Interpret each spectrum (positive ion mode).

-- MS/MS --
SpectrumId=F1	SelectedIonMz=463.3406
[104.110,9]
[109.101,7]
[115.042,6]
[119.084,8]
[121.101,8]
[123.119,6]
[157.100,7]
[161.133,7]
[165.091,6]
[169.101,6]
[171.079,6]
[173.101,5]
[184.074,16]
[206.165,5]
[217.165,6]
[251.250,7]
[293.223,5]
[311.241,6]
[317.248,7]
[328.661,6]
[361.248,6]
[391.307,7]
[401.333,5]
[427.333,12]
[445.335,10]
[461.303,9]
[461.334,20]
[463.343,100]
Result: By mass alone: 169.101 C13H13+, 121.101 C9H13+, 109.101 C8H13+. tR 8.8 min.

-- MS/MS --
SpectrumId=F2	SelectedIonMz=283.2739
[83.084,3]
[85.100,2]
[97.101,2] = C7H13+
[100.111,4]
[109.101,5] = C8H13+
[125.134,2]
[135.040,2]
[136.937,2]
[137.135,2]
[149.134,2]
[153.127,2] = C10H17O+
[153.163,2]
[158.191,15] = C10H24N+
[159.044,2]
[159.197,3]
[162.945,2]
[170.995,2]
[171.142,2]
[177.165,3]
[181.101,2]
[184.073,3]
[191.185,2]
[201.196,30] = C11H25N2O+ (loss of C6H10)
[217.140,2]
[225.162,2]
[265.253,2]
[271.150,2]
[283.275,100] = C17H35N2O+ precursor
Result: Tentatively n-cyclohexyl-n'-decylurea, CCCCCCCCCCNC(=O)NC1CCCCC1 or a related isomer (C17H34N2O, [M+H]+). (p = 0.68). tR 8.8 min.
Chance of each structure for C17H34N2O [M+H]+: n-cyclohexyl-n'-decylurea, CCCCCCCCCCNC(=O)NC1CCCCC1 (0.68); none of these (0.32)

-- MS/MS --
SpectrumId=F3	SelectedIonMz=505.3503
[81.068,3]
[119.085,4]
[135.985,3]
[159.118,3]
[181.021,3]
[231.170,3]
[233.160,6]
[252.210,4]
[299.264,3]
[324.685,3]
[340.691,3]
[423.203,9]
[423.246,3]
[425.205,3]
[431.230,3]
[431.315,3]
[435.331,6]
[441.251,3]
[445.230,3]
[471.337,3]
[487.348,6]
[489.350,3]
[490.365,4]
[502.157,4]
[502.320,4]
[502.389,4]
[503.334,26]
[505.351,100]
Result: Best ion formula, uncertain: C28H50NaO6+. tR 8.9 min.

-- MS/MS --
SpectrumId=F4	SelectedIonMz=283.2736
[83.051,2]
[83.084,8]
[104.109,4]
[107.967,2]
[125.095,5] = C8H13O+
[131.001,2]
[134.950,2]
[135.120,2]
[136.931,2]
[145.018,2]
[158.023,2]
[158.191,10] = C10H24N+
[163.151,2]
[167.044,2]
[174.898,2]
[183.174,2] = C12H23O+
[198.968,2]
[200.013,2]
[201.196,28] = C11H25N2O+ (loss of C6H10)
[202.202,5]
[228.980,2]
[230.853,2]
[253.096,2]
[257.146,2]
[261.141,2]
[265.259,2]
[273.169,3]
[283.275,100] = C17H35N2O+ precursor
Result: Tentatively n-cyclohexyl-n'-decylurea, CCCCCCCCCCNC(=O)NC1CCCCC1 or a related isomer (C17H34N2O, [M+H]+). (p = 0.65). tR 8.8 min.
Chance of each structure for C17H34N2O [M+H]+: n-cyclohexyl-n'-decylurea, CCCCCCCCCCNC(=O)NC1CCCCC1 (0.65); none of these (0.35)

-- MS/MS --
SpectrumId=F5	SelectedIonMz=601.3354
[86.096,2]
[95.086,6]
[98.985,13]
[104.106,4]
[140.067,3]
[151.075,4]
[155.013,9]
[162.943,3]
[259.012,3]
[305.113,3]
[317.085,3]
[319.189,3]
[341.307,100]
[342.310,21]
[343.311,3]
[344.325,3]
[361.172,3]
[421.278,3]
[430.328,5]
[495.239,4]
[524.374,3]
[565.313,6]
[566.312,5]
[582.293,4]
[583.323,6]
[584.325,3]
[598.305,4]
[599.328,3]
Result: Composition C27H54O12P+; not identified further. This scan alone may not settle the call. tR 8.7 min.

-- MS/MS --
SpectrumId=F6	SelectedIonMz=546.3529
[86.097,10] = C5H12N+
[104.107,55] = C5H14NO+
[105.111,5]
[125.001,1]
[146.982,10] = C2H5NaO4P+
[162.946,4]
[164.993,1]
[176.991,1]
[180.957,2]
[184.074,16]
[192.956,1]
[198.969,1]
[210.969,1]
[334.958,1]
[341.305,14] = C21H41O3+
[342.306,4]
[343.311,1]
[443.251,1]
[465.222,1]
[487.280,60] = C23H45NaO7P+ (loss of C3H9N)
[488.281,18]
[489.288,1]
[506.362,4] = C26H53NO6P+ (loss of HNaO)
[513.811,2]
[543.346,25]
[543.847,17]
[544.350,7]
[546.353,100]
Result: A weak lead: LPC 18:0, C26H54NO7P, [M+Na]+. (p = 0.54). tR 8.7 min.

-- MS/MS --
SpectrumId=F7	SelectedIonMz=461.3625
[121.102,5] = C9H13+
[135.080,5] = C9H11O+
[140.122,5]
[147.119,7]
[161.096,6] = C11H13O+
[161.131,6]
[165.091,100] = C10H13O2+
[166.095,26]
[184.072,8]
[204.151,4]
[217.208,5]
[291.267,8]
[294.319,20]
[318.214,4]
[333.699,4]
[337.164,4]
[351.185,5]
[392.297,5]
[409.264,5]
[415.325,5]
[423.248,4]
[425.305,6]
[428.333,5]
[443.354,12] = C29H47O3+ (loss of H2O)
[445.285,5]
[445.332,11] = C28H45O4+ (loss of CH4)
[459.249,17]
[459.310,21]
Result: Likely formula C29H48O4 ([M+H]+, ion C29H49O4+). Class: Prenol lipids. (p = 0.86). tR 8.8 min.
Chance of each structure for C29H48O4 [M+H]+: 13'-carboxy-alpha-tocopherol, Cc1c(C)c2c(c(C)c1O)CCC(C)(CCCC(C)CCCC(C)CCCC(C)C(=O)O)O2 (0.48); none of these (0.52)

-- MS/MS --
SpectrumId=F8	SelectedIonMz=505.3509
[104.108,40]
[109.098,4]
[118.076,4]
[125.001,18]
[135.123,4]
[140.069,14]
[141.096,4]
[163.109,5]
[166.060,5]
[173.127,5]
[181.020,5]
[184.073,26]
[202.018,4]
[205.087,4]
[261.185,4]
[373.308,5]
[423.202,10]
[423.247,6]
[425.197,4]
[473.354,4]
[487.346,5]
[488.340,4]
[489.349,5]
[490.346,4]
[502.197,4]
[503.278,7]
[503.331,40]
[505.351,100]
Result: Mass differences fit C5H8O4 to 373.308. By mass alone: 104.108 C5H14NO+. tR 8.9 min.

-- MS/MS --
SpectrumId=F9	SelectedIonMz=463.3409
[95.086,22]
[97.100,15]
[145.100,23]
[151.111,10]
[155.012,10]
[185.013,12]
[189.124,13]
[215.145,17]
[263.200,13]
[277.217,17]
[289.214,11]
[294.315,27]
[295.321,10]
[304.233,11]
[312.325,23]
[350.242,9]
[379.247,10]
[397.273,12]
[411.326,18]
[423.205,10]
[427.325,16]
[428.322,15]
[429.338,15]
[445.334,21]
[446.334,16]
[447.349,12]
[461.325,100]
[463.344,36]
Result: Best ion formula, uncertain: C28H47O5+. tR 8.9 min.

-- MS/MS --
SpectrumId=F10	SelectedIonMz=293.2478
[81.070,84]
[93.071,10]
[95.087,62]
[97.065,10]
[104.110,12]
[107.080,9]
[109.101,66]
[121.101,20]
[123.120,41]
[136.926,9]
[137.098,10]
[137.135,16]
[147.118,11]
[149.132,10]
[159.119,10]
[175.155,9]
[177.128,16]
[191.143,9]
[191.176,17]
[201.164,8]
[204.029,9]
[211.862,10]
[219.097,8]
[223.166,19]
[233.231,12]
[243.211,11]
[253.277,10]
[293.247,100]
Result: Composition C19H33O2+; not identified further. tR 8.9 min.

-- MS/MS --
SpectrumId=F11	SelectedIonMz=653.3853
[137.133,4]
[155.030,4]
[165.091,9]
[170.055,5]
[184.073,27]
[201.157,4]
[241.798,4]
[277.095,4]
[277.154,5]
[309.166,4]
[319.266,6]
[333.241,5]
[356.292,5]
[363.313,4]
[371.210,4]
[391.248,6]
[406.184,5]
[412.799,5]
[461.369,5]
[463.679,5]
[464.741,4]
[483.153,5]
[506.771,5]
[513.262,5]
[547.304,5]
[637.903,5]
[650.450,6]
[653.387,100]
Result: By mass alone: 137.133 C10H17+. tR 8.8 min.

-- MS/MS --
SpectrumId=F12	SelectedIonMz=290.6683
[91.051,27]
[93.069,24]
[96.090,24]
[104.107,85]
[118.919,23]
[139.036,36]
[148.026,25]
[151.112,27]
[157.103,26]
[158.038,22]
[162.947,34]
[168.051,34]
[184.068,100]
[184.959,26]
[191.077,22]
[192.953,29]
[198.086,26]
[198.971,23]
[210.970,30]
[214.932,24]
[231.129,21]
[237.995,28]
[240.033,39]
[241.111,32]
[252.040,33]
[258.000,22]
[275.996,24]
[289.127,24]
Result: Not annotated. tR 8.7 min.

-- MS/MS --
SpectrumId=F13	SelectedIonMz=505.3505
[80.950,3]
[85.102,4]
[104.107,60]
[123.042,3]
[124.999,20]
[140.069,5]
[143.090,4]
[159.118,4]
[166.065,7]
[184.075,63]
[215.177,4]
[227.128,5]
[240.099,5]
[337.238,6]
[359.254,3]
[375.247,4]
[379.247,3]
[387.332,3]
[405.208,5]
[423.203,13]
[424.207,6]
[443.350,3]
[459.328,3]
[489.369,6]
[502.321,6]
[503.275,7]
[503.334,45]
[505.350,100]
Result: By mass alone: 104.107 C5H14NO+, 85.102 C6H13+. tR 8.9 min.

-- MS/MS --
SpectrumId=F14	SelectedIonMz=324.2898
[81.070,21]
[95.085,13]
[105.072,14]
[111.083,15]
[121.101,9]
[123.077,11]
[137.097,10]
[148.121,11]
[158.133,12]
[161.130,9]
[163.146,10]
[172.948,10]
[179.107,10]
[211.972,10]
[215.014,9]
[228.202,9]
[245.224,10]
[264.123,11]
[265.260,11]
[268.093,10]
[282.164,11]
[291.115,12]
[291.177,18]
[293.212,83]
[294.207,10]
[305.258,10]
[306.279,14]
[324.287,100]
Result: Mass differences fit H2O to 306.279. By mass alone: 121.101 C9H13+, 95.085 C7H11+, 81.070 C6H9+. tR 8.8 min.

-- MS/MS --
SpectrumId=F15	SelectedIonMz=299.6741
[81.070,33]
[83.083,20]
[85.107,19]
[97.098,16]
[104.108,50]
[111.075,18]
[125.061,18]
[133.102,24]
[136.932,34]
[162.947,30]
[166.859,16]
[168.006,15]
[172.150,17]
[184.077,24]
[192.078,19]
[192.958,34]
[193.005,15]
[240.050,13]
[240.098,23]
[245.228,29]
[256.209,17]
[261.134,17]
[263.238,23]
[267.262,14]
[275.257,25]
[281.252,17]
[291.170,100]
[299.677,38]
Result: By mass alone: 81.070 C6H9+. tR 8.8 min.

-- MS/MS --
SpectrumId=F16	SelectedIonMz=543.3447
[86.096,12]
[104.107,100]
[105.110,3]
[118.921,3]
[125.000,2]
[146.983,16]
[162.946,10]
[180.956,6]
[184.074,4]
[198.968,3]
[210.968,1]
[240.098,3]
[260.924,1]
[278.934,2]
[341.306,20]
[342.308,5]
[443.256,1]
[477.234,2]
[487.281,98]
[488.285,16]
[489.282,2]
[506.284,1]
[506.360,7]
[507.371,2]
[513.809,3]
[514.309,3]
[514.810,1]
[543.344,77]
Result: Mass differences fit C4H8 to 487.281. By mass alone: 104.107 C5H14NO+, 86.096 C5H12N+. tR 8.7 min.

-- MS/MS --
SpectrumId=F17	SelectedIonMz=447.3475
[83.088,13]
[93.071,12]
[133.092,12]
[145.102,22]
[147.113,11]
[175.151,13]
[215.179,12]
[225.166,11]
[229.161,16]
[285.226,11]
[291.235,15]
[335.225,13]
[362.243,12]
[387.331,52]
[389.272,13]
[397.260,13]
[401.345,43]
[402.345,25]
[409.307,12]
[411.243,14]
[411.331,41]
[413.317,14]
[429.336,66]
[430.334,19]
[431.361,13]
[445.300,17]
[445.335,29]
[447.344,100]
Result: Mass differences fit H2O to 429.336. By mass alone: 147.113 C6H15N2O2+, 145.102 C11H13+. tR 8.9 min.

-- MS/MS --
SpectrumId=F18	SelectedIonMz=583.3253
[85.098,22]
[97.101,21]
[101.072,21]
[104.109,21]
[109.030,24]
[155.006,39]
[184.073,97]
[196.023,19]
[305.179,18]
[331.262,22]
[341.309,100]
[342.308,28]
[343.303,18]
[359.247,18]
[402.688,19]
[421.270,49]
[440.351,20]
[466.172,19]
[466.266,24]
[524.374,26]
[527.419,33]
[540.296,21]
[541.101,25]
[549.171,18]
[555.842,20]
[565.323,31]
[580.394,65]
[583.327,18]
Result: By mass alone: 97.101 C7H13+. tR 8.7 min.

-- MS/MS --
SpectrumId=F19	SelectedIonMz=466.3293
[84.081,2]
[135.120,2]
[139.007,2]
[145.103,4]
[147.080,2]
[155.011,5] = C3H8O5P+
[171.114,2]
[175.148,2]
[184.074,2]
[187.145,3]
[227.179,2]
[273.221,2]
[294.316,75] = C20H40N+
[295.318,19]
[296.323,3]
[312.324,23]
[313.332,3]
[392.294,5] = C20H43NO4P+ (loss of C3H6O2)
[411.321,2]
[412.332,3]
[429.340,3]
[430.345,3]
[445.327,2]
[447.345,9]
[448.322,21]
[449.342,3]
[464.346,2]
[466.329,100] = C23H49NO6P+ precursor
Result: A weak lead: LPE O-18:1, C23H48NO6P, [M+H]+. This scan alone may not settle the call. (p = 0.69). tR 8.9 min.

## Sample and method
Organism: Homo sapiens
Mass spectrometer: maXis 4G
Preparation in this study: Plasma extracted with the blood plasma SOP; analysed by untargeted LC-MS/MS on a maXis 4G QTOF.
Material: blood plasma
Clinical group: healthy
Project: Nobel twin study blood plasma
Tags: blood, serum, twins, NAFLD, Cirrhosis
